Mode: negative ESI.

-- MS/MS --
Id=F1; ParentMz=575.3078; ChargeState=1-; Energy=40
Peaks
78.9577,65.6 [O3P-]
90.0190,2.3
96.9684,6.6 [H2O4P-]
99.9246,2.9
115.9198,3.3
116.9271,61.9
149.8806,2.7
150.9795,2.9
152.9947,100.0 [C3H6O5P-]
180.9711,2.4
267.2328,79.2 [C17H31O2-]
307.0703,12.7
372.1117,2.4
421.2345,17.1 [C20H38O7P-]
459.5387,2.6
464.2806,8.9
519.2756,3.0
575.3108,47.3 [C27H48N2O9P- (precursor)]
Interpretation: Tentative composition C27H48N2O9P-. (p = 0.75). Elutes at 10.4 min.

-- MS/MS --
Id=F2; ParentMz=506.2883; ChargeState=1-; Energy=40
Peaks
78.9577,37.0 [O3P-]
152.9950,45.7 [C3H6O5P-]
218.1665,5.6
218.1995,10.5
218.2349,22.0
218.7607,11.8
219.0271,5.6
237.8237,4.2
253.2171,5.6 [C16H29O2-]
255.2331,10.3
267.2328,100.0 [C17H31O2-]
268.2377,26.2
270.2437,11.0 [C16H32NO2-]
281.2483,73.0 [C18H33O2-]
295.2642,11.5 [C19H35O2-]
309.2794,59.7 [C20H37O2-]
438.2632,19.1
506.2827,63.3 [C24H45NO8P- (precursor)]
Interpretation: Likely formula C24H46NO8P ([M-H]-, ion C24H45NO8P-). Likely class: Glycerophospholipids. (p = 0.82). Elutes at 10.4 min.
Chance of each structure for C24H46NO8P [M-H]-: CCCCCCCC=CCCCCCCCC(=O)OCC(O)COP(=O)(O)OCCNC(C)=O (0.13) | CCCCCCCC=CCCCCCCCC(=O)NCCOP(=O)(O)OCC(O)COC(C)=O (0.05) | other (0.82)

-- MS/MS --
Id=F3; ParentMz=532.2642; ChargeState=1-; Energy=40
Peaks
78.9576,11.4 [O3P-]
140.0101,4.6
152.9953,5.5
193.0894,2.6
196.0368,4.7
199.9859,2.7
218.2062,32.1
255.2334,15.0
267.2328,100.0 [C17H31O2-]
267.2654,5.6
268.2355,14.9
295.1654,2.7
338.0936,2.9
464.2794,48.6
Interpretation: Tentatively the lipid LPE 17:1 (C22H44NO7P, [M-H+HCOONa]-). This ion alone may not settle the call. (p = 0.52). Elutes at 10.5 min.

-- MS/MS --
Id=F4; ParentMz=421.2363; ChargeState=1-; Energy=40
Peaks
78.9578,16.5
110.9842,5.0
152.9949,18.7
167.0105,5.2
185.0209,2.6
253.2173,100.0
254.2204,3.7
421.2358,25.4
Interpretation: Likely formula C20H39O7P ([M-H]-, ion C20H38O7P-). Elutes at 10.5 min.

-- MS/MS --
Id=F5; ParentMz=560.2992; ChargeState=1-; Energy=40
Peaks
78.9578,41.2 [O3P-]
96.9685,4.6 [H2O4P-]
152.9947,46.0 [C3H6O5P-]
167.0106,3.8
221.2239,8.9
255.2325,7.1 [C16H31O2-]
256.2356,14.3
267.2328,100.0 [C17H31O2-]
268.2350,4.2
292.0583,16.7
295.2636,9.8 [C19H35O2-]
423.2425,2.8
424.2527,12.3
492.2390,3.7
492.3088,5.4
560.2995,54.6 [C27H47NO9P- (precursor)]
Interpretation: Likely formula C27H48NO9P ([M-H]-, ion C27H47NO9P-). (p = 0.72). Elutes at 10.5 min.

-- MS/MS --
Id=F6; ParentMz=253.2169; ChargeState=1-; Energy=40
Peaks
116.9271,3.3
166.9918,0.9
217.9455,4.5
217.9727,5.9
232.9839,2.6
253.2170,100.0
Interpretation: Tentative composition C16H29O2-. Elutes at 10.5 min.

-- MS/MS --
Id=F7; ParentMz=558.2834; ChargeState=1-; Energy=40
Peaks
78.9578,59.9 [O3P-]
96.9680,6.8 [H2O4P-]
152.9948,100.0 [C3H6O5P-]
153.0157,2.5
167.0107,2.3
217.7884,22.6
227.2014,4.5 [C14H27O2-]
255.2329,17.7 [C16H31O2-]
267.2334,13.2
421.2357,37.7
422.2385,2.9
423.2512,9.7
491.2403,4.1 [C23H40O9P- loss of C4H5N]
514.2931,3.9
528.2336,2.0
Interpretation: Tentatively the lipid LPS 21:4 (C27H46NO9P, [M-H]-). (p = 0.78). Elutes at 10.5 min.

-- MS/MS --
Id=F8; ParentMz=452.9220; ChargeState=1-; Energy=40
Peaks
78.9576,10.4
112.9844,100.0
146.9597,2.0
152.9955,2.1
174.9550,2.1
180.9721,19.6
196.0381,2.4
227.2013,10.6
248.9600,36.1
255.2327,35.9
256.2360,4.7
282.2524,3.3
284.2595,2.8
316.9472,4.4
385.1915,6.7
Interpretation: Reads as inorganic or metal-containing ion. (p = 0.80). Elutes at 10.5 min.

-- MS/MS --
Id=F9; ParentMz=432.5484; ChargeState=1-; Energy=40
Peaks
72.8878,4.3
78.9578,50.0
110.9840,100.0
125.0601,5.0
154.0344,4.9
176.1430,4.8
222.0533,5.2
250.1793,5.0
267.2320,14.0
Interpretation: Reads as inorganic or metal-containing ion. This scan alone may not settle the call. (p = 0.78). Elutes at 10.5 min.

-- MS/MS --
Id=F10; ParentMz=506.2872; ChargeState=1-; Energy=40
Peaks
78.9578,38.3 [O3P-]
152.9944,37.7 [C3H6O5P-]
196.0369,6.0 [C5H11NO5P-]
238.0465,7.9 [C7H13NO6P-]
253.2156,5.2 [C16H29O2-]
255.2327,14.1 [C16H31O2-]
267.2328,100.0 [C17H31O2-]
268.2348,30.7
269.2402,7.6
270.2405,11.1 [C16H32NO2-]
281.2476,63.8 [C18H33O2-]
295.2621,10.8 [C19H35O2-]
309.2790,60.8 [C20H37O2-]
438.2617,27.0 [C20H41NO7P- loss of C4H4O]
506.2820,63.2 [C24H45NO8P- (precursor)]
Interpretation: Likely formula C24H46NO8P ([M-H]-, ion C24H45NO8P-). Likely class: Glycerophospholipids. (p = 0.83). Elutes at 10.5 min.
Chance of each structure for C24H46NO8P [M-H]-: CCCCCCCC=CCCCCCCCC(=O)OCC(O)COP(=O)(O)OCCNC(C)=O (0.13) | CCCCCCCC=CCCCCCCCC(=O)NCCOP(=O)(O)OCC(O)COC(C)=O (0.05) | other (0.82)

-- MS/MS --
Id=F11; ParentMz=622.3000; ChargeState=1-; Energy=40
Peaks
69.0334,5.0 [C4H5O-]
78.9578,46.1 [O3P-]
112.0158,5.6 [CH7NO3P-]
129.0183,8.4 [C5H5O4-]
152.9946,100.0 [C3H6O5P-]
157.0135,9.2 [C6H5O5-]
218.1866,4.4
224.8561,6.2
224.8784,7.0
267.2329,62.2 [C17H31O2-]
268.2370,7.3
284.8284,4.6
295.2642,10.2 [C19H35O2-]
344.1259,5.6 [C15H23NO6P-]
449.2699,15.6 [C22H41O9-]
464.2797,29.1
Interpretation: Tentative composition C28H49NO12P-. (p = 0.71). Elutes at 10.5 min.

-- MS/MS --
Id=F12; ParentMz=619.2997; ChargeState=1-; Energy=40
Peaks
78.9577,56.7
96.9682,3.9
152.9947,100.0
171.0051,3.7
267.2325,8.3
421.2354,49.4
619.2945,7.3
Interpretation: Candidate ion formulas, none certain: C26H53O12P2-, score 0.52; C33H48O9P-, score 0.15. The first would be C26H54O12P2 as [M-H]-. Under C26H53O12P2-: peaks explained: 421.2354 C20H38O7P-, 267.2325 C17H31O2-, 152.9947 C3H6O5P-, 78.9577 O3P-. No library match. Elutes at 10.5 min.

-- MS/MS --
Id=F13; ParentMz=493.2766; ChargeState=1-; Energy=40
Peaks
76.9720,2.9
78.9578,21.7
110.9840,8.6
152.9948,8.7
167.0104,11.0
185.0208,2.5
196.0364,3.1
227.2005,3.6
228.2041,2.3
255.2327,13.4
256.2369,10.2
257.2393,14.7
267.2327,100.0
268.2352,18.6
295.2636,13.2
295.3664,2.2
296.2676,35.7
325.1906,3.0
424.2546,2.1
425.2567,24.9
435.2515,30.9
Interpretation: Tentatively CCCCCCC=CCCCCCCCC(=O)OCC(O)COP(=O)(O)OCCNC(C)=O or a related isomer (C23H44NO8P, [M-H]-). The selected precursor is its M+1 isotope peak. (p = 0.51) The spectrum may be mixed. Elutes at 10.5 min.

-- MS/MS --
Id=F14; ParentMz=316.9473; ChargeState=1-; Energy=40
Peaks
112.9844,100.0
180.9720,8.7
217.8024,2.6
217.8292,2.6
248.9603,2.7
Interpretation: Likely salt cluster ion: C5HO6F6Na2-. May be an in-source fragment. (p = 0.95). Elutes at 10.5 min.

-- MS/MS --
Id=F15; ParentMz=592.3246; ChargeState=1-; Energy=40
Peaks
78.9577,45.3 [O3P-]
96.9681,6.1 [H2O4P-]
102.0680,2.8
152.9947,66.9 [C3H6O5P-]
167.0102,7.2 [C4H8O5P-]
217.7461,3.8
217.7755,5.6
217.8115,18.9
217.8467,4.8
218.8232,4.5
218.8440,9.7
218.8659,9.3
255.2315,4.4 [C16H31O2-]
267.2327,100.0 [C17H31O2-]
267.2656,5.4
268.2347,3.6
279.2317,14.2 [C18H31O2-]
281.2485,6.2 [C18H33O2-]
292.0578,10.4
335.2216,4.9 [C20H31O4-]
560.2889,3.0
592.3278,46.7 [C28H51NO10P- (precursor)]
Interpretation: Likely formula C28H52NO10P ([M-H]-, ion C28H51NO10P-). (p = 0.86). Elutes at 10.5 min.
Chance of each structure for C28H52NO10P [M-H]-: CCCCCCCC=CCCCCCCCC(=O)OCC(O)COP(=O)(O)OCC(NC(=O)CCCC)C(=O)O (0.28) | CCCCCCCC=CCCCCCCCC(=O)NC(COP(=O)(O)OCC(O)COC(=O)CCCC)C(=O)O (0.07) | CCCCCCCCC=CCCCCCCCC(=O)OCC(O)COP(=O)(O)OCC(NC(=O)CCC)C(=O)O (0.05) | CCCCCCC=CCCCCCCCC(=O)OCC(O)COP(=O)(O)OCC(NC(=O)CCCCC)C(=O)O (0.03) | other (0.57)

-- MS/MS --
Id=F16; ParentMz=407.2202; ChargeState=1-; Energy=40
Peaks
75.0077,2.5
78.9578,52.0 [O3P-]
96.9683,3.1
125.0722,2.2
152.9948,100.0 [C3H6O5P-]
196.1400,2.3
217.8391,27.4
253.2177,2.8
257.0961,2.2
260.7598,2.3
339.1994,5.0
352.8840,2.1
407.2203,22.0 [C19H36O7P- (precursor)]
Interpretation: Tentatively the lipid LPA 16:1 (C19H37O7P, [M-H]-). (p = 0.61). Elutes at 10.5 min.

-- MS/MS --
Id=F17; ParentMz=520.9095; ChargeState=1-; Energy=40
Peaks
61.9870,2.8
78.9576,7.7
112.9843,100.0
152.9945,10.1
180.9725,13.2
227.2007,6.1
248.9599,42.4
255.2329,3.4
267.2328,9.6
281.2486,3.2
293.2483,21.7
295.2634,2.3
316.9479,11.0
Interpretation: Reads as inorganic or metal-containing ion. (p = 0.80). Elutes at 10.5 min.

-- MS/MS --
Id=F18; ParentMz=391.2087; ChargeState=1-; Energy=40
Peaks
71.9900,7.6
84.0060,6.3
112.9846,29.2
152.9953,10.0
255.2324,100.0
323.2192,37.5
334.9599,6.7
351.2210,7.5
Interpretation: Candidate ion formulas, none certain: C18H35N2O3S2-, score 0.12. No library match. Elutes at 10.5 min.

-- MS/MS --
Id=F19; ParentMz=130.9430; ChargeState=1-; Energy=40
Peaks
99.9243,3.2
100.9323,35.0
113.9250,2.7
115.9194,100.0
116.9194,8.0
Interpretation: Reads as inorganic or metal-containing ion. (p = 0.80). Elutes at 10.5 min.

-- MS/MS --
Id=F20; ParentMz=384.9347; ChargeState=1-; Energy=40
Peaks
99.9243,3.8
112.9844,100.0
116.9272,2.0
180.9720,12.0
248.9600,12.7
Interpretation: Likely salt cluster ion: C6O6F9Na2-. (p = 0.96). Elutes at 10.5 min.

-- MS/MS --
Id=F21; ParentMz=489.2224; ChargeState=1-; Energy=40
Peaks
78.9578,13.8 [O3P-]
110.9840,5.4
152.9946,15.2
167.0104,3.7
185.0208,2.5
253.1859,3.6
253.2169,100.0 [C16H29O2-]
253.2477,3.1
254.2206,2.4
283.1097,5.3
284.9326,2.6
421.2357,53.9 [C20H38O7P- loss of CHNaO2]
Interpretation: Likely formula C20H39O7P ([M-H+HCOONa]-, ion C21H39NaO9P-). This ion alone may not settle the call. (p = 0.80). Elutes at 10.5 min.

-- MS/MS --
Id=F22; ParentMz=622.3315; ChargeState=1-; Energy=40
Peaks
69.0333,2.5
78.9577,42.7 [O3P-]
85.0283,6.2 [C4H5O2-]
96.9683,4.2 [H2O4P-]
113.0232,2.0
129.0179,11.2 [C5H5O4-]
150.9798,3.0
152.9946,100.0 [C3H6O5P-]
157.0124,2.7
171.0054,2.9
176.9002,2.3
217.7519,2.5
218.7534,7.4
218.7802,2.1
267.2330,27.3
268.2359,2.1
295.2635,19.2 [C19H35O2-]
449.2667,21.6 [C22H42O7P-]
464.2778,11.2 [C22H43NO7P-]
492.3112,7.4
560.3032,3.1
622.3358,15.2 [C29H53NO11P- (precursor)]
Interpretation: Likely formula C29H54NO11P ([M-H]-, ion C29H53NO11P-). (p = 0.76) The spectrum may be mixed. Elutes at 10.5 min.

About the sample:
Species: Edwardsiella tarda
Acquired on: Agilent 6470A
Sample metadata: material: Bacterial cells; time: 5 h; strain: ATCC 15947; medium: M9 minimal medium; treatment: control (no arginine); sample source: Wild-type
Data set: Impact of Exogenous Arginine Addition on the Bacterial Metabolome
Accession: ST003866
